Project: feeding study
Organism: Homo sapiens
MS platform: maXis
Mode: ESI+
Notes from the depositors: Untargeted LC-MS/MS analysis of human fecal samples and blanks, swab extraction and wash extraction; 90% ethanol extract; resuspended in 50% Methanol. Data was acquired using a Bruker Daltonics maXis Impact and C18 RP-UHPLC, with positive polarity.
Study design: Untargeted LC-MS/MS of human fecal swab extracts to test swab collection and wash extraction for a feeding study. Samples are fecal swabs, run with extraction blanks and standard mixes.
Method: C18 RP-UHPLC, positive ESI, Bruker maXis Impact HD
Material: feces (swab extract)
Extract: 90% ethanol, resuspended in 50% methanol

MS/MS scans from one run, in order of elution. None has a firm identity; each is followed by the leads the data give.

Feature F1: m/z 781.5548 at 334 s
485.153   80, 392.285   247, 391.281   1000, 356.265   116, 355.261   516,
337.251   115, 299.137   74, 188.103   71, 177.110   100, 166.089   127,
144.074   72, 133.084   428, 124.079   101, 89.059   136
Ion formula C48H77O8+; adduct and structure open. A better scan would help confirm this.

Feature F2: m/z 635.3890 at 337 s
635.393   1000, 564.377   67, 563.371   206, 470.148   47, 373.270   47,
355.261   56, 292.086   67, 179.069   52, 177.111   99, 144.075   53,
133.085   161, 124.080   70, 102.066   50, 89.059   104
By mass alone: 89.059 C4H9O2+. Possible markers: 89.059 (polyethylene glycol unit).

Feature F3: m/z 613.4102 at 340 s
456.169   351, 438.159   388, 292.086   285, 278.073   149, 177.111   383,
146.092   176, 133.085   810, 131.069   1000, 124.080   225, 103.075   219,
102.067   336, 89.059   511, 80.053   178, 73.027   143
By mass alone: 89.059 C4H9O2+, 73.027 C3H5O2+. Possible markers: 89.059 (polyethylene glycol unit).

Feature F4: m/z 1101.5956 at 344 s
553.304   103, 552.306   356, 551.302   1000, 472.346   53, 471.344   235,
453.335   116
Ion formula probably C60H93O14S2+. Much of the strong signal is not assigned to this ion.

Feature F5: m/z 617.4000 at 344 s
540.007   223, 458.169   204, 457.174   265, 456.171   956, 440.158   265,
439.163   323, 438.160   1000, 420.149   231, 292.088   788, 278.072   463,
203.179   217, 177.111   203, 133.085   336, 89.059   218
By mass alone: 89.059 C4H9O2+. Possible markers: 89.059 (polyethylene glycol unit).

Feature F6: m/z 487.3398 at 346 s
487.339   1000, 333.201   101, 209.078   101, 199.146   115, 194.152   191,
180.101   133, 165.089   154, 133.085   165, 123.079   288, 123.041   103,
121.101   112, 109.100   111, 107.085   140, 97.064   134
C30H47O5+; most likely C30H46O5 as [M+H]+. No structure assigned. A better scan would help confirm this.

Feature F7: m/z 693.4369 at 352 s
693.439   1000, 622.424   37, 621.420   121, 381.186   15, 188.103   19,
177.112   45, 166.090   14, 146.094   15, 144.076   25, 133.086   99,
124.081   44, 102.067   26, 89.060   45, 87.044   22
C42H61O8+; most likely C21H30O4 as [2M+H]+. No structure assigned. Another ion of the same compound would help confirm this.

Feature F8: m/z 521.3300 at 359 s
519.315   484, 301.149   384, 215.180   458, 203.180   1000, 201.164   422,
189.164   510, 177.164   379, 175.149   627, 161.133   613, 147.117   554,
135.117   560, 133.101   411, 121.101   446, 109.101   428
Tentative formulas, best first: C26H49O10+ (score 0.63, explains 96%); C30H49O5S+ (score 0.26, explains 100%). The first would be C26H48O10 as [M+H]+. If C26H49O10+: assigned ions: 203.180 C15H23+, 175.149 C13H19+, 161.133 C12H17+, 135.117 C10H15+.

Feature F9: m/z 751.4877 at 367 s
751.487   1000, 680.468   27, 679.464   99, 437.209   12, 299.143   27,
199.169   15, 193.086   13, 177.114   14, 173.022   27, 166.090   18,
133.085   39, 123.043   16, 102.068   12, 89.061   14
By mass alone: 89.061 C4H9O2+.

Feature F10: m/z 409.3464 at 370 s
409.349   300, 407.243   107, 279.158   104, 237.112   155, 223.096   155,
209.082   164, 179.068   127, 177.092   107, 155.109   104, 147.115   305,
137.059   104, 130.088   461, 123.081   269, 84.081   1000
By mass alone: 130.088 C6H12NO2+, 84.081 C5H10N+. Possible markers: 84.081 (lysine or pipecolate immonium).

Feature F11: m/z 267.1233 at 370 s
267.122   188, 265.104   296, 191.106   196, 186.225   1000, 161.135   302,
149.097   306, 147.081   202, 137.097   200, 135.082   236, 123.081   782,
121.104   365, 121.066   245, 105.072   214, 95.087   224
Mass differences fit C5H8O4 to 135.082, C6H10O4 to 121.066, C6H10O5 to 105.072. By mass alone: 95.087 C7H11+.

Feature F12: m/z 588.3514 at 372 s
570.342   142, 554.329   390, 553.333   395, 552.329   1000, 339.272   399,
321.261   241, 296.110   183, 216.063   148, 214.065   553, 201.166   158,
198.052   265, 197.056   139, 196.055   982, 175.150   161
Mass differences fit H2O to 570.342, 2 H2O to 552.329.

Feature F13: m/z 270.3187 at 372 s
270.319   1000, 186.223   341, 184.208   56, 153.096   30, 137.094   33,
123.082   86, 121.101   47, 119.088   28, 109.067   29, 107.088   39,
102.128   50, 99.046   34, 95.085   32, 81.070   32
By mass alone: 102.128 C6H16N+.

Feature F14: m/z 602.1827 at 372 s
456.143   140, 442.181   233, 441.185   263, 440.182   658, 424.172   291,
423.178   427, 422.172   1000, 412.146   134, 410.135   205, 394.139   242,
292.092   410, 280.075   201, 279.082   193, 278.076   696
Mass differences fit C12H20O10 to 278.076. Tentative formulas, best first: C29H32NO13+ (score 0.39, explains 100%); C36H28NO8+ (score 0.17, explains 100%); C27H33NNaO13+ (score 0.14, explains 100%).

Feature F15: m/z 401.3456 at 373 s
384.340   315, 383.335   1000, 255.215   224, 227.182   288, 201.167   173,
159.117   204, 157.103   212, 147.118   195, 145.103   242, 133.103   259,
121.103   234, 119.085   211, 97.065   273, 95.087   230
Mass differences fit H2O to 383.335. By mass alone: 121.103 C9H13+, 95.087 C7H11+. Tentative formulas, best first: C24H49O2S+ (score 0.13, explains 92%).

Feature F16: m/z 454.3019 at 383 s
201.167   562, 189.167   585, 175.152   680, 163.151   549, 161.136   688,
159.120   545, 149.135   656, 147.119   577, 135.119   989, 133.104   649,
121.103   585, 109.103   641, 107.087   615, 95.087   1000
By mass alone: 95.087 C7H11+.

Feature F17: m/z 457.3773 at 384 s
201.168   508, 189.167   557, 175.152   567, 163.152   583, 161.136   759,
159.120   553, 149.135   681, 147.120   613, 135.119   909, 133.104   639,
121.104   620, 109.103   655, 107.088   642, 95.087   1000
Unknown.

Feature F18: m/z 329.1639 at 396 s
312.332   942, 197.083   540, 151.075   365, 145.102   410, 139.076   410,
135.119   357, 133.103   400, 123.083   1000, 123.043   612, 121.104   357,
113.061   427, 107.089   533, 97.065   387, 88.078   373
By mass alone: 113.061 C6H9O2+.

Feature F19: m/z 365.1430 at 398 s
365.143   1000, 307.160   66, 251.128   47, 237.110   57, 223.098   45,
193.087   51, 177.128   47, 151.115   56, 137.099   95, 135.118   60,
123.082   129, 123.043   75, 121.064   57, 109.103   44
By mass alone: 135.118 C10H15+, 123.082 C8H11O+.

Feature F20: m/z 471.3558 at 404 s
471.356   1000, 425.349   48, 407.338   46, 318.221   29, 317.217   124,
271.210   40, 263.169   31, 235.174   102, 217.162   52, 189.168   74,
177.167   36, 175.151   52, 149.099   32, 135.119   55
Mass differences fit CH2O2 to 425.349, CH2O2 + H2O to 407.338.

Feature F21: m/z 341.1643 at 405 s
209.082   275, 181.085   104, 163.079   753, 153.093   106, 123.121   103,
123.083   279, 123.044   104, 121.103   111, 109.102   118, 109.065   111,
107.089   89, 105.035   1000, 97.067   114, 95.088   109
By mass alone: 109.102 C8H13+.

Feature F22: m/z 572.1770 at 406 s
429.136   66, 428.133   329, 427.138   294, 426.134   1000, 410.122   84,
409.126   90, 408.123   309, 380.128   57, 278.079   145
Tentative formulas, best first: C28H30NO12+ (score 0.24, explains 98%).

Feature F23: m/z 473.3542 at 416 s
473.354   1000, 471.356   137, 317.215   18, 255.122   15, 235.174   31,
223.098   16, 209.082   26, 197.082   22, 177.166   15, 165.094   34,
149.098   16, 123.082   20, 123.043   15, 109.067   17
By mass alone: 123.082 C8H11O+.

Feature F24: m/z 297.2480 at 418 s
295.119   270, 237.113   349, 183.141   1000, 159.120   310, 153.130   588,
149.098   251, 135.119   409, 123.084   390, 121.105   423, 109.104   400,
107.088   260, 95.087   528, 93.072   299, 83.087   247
Unassigned.

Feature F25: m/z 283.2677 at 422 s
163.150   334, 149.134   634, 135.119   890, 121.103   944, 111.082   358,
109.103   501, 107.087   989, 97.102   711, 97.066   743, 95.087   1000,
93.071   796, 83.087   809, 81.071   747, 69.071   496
By mass alone: 95.087 C7H11+, 83.087 C6H11+, 81.071 C6H9+.

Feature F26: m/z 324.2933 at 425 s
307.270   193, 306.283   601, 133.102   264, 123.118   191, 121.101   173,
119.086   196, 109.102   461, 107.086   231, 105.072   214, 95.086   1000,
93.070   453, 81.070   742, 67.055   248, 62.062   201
Mass differences fit H2O to 306.283. Assigned ions: 109.102 C8H13+, 95.086 C7H11+, 93.070 C7H9+, 81.070 C6H9+. Ion formula probably C20H38NO2+.

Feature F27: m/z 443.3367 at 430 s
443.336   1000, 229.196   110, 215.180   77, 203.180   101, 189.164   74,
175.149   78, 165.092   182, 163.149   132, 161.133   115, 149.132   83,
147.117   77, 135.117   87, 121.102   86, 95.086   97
Tentative formulas, best first: C25H47O6+ (score 0.54, explains 96%). The first would be C25H46O6 as [M+H]+. If C25H47O6+: main product ions: 229.196 C17H25+, 203.180 C15H23+, 165.092 C10H13O2+, 163.149 C12H19+, 161.133 C12H17+, 95.086 C7H11+.

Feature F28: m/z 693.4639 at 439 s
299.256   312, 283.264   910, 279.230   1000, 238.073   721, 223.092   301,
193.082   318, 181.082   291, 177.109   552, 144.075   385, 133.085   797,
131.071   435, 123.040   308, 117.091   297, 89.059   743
By mass alone: 89.059 C4H9O2+. Possible markers: 89.059 (polyethylene glycol unit).

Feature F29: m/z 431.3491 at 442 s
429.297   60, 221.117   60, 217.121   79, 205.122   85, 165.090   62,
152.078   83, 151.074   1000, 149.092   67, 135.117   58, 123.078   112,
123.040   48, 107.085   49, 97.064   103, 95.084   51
Ion formula probably C28H47O3+. A better scan would help confirm this.
